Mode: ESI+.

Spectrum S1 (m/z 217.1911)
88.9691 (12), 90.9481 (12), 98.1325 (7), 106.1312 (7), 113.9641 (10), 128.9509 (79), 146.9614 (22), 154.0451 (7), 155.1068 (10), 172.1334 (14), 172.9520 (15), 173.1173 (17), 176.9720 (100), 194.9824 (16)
Best ion formula, uncertain: C11H25N2O2+. Another ion of the same compound would help confirm this. Some main peaks are unassigned, so the spectrum may be mixed. Observed at 0.4 min.

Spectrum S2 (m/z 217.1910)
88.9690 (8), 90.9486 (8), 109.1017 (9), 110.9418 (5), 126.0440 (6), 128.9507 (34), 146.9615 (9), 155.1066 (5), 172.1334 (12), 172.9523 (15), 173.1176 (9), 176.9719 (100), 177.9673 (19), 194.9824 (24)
Losses from the precursor: C2H7N to 172.1334. No confident formula. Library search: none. Observed at 1.0 min.

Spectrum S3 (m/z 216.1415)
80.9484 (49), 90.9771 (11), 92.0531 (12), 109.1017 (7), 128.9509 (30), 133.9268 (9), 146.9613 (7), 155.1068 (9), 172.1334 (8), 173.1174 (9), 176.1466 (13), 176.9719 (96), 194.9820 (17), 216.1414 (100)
No confident formula. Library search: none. Observed at 3.9 min.

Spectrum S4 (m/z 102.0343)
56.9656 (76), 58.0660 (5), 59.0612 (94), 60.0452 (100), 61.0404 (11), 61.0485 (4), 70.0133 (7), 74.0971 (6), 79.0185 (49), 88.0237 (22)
No confident formula. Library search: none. Observed at 5.3 min.

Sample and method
Instrument: Q Exactive
Study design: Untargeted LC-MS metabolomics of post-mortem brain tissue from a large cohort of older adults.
This injection: run type: blank
Study: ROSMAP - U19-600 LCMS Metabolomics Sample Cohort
Tags: brain
